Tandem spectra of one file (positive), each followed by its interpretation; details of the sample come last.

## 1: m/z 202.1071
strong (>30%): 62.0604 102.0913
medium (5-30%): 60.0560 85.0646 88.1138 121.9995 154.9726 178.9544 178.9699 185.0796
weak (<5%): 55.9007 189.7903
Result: Main product ions: 102.0913 C5H12NO+, 85.0646 C5H9O+, 62.0604 C2H8NO+. Ion formula probably C9H16NO4+. Estimated probability 0.58. Retention time: 0.9 min.

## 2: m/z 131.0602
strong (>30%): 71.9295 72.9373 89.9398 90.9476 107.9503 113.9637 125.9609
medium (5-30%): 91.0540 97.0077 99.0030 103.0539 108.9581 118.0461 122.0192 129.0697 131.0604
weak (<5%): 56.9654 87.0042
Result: The ion is C8H7N2+. A better scan would help confirm this. Some main peaks are unassigned, so the spectrum may be mixed. Retention time: 0.9 min.

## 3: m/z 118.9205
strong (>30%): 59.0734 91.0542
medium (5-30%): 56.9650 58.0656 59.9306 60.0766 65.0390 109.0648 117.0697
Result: No confident match or formula. Retention time: 0.9 min.

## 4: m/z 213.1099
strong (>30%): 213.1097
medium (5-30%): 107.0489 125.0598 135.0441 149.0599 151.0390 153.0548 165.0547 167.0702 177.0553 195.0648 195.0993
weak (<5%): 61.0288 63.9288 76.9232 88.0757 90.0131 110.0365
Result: Mass differences fit H2O to 195.0993. Ion formula probably C9H18NaO4+. This spectrum alone may not be enough to confirm it. Retention time: 1.0 min.

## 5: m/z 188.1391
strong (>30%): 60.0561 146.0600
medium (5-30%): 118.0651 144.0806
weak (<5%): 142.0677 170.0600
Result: Ion formula probably C8H18N3O2+. Another ion of the same compound would help confirm this. Some main peaks are unassigned, so the spectrum may be mixed. Retention time: 1.0 min.

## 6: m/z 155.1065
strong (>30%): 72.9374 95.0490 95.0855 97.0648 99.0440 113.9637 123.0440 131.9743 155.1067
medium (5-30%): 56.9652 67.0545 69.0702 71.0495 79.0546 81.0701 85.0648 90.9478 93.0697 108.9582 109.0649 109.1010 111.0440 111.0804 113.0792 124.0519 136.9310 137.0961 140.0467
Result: Mass differences fit H2O to 137.0961, C2H6O to 109.0649, C4H8 to 99.0440, C2H4O2 to 95.0855. Likely formula C9H14O2 ([M+H]+, ion C9H15O2+). Estimated probability 0.84. Retention time: 1.0 min.

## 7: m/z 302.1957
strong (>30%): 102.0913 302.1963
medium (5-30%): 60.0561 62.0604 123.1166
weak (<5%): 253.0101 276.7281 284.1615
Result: Fragments: 123.1166 C9H15+, 102.0913 C5H12NO+. Likely formula C15H27NO5 ([M+H]+, ion C15H28NO5+). Estimated probability 0.85. Retention time: 1.0 min.
Chance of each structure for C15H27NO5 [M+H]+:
CC1(C)CC(OC(=O)CCC(=O)O)CC(C)(C)N1CCO: 0.58
something else: 0.42

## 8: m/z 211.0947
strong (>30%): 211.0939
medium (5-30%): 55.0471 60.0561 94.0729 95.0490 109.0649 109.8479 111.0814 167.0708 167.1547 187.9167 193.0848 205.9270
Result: Mass differences fit H2O to 193.0848. Small ions: 109.0649 C7H9O+, 95.0490 C6H7O+. Retention time: 1.0 min.

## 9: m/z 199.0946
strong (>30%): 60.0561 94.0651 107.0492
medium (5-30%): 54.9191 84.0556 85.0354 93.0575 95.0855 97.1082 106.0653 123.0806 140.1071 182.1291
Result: Small ions: 123.0806 C8H11O+, 107.0492 C7H7O+, 106.0653 C7H8N+, 95.0855 C7H11+, 94.0651 C6H8N+. Retention time: 1.0 min.

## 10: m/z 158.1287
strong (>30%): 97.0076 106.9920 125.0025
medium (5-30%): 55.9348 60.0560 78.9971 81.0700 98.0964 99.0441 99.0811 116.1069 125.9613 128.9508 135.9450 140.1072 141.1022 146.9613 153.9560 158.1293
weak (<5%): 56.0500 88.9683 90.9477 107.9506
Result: Mass differences fit NH3 to 141.1022. Ion formula probably C7H16N3O+. Some main peaks are unassigned, so the spectrum may be mixed. Retention time: 1.0 min.

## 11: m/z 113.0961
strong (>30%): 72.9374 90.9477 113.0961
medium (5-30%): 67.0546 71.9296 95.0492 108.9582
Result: Ion formula probably C7H13O+. Some main peaks are unassigned, so the spectrum may be mixed. Retention time: 1.0 min.

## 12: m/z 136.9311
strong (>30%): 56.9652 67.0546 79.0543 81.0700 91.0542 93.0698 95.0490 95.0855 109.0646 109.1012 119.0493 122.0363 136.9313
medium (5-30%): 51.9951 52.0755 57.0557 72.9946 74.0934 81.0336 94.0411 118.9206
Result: Mass differences fit H2O to 118.9206, HPO3 to 56.9652. Retention time: 1.0 min.

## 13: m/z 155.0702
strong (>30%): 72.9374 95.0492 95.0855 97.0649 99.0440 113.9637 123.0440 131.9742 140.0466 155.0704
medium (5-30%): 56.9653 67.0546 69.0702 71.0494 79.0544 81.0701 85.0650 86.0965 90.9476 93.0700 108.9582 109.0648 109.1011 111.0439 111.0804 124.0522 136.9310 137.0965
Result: Mass differences fit CH4O to 123.0440, CH2O2 to 109.0648, C2H4O2 to 95.0492. Small ions: 123.0440 C7H7O2+, 99.0440 C5H7O2+, 97.0649 C6H9O+, 95.0855 C7H11+, 95.0492 C6H7O+. Retention time: 1.0 min.

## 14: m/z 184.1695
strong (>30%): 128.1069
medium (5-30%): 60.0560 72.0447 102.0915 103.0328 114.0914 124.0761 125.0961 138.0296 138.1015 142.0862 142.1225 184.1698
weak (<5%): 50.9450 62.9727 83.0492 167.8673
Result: Mass differences fit C4H8 to 128.1069, C3H9N to 125.0961. Likely formula C11H21NO ([M+H]+, ion C11H22NO+). Estimated probability 0.76. Retention time: 1.0 min.

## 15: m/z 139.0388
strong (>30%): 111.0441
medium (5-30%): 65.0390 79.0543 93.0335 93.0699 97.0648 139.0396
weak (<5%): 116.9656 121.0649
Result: Mass differences fit CO to 111.0441, C2H2O3 to 65.0390. Fragments: 111.0441 C6H7O2+, 93.0335 C6H5O+, 65.0390 C5H5+. Likely formula C7H6O3 ([M+H]+, ion C7H7O3+). Estimated probability 0.85. Retention time: 1.1 min.
Chance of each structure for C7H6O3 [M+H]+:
3,4-Dihydroxybenzaldehyde, O=Cc1ccc(O)c(O)c1: 0.38
2,5-Dihydroxybenzaldehyde, O=Cc1cc(O)ccc1O: 0.11
2,3-Dihydroxybenzaldehyde, O=Cc1cccc(O)c1O: 0.10
3,5-Dihydroxybenzaldehyde, O=Cc1cc(O)cc(O)c1: 0.04
something else: 0.37

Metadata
Source given for the study: environmental samples
Instrument: Q Exactive
Preparation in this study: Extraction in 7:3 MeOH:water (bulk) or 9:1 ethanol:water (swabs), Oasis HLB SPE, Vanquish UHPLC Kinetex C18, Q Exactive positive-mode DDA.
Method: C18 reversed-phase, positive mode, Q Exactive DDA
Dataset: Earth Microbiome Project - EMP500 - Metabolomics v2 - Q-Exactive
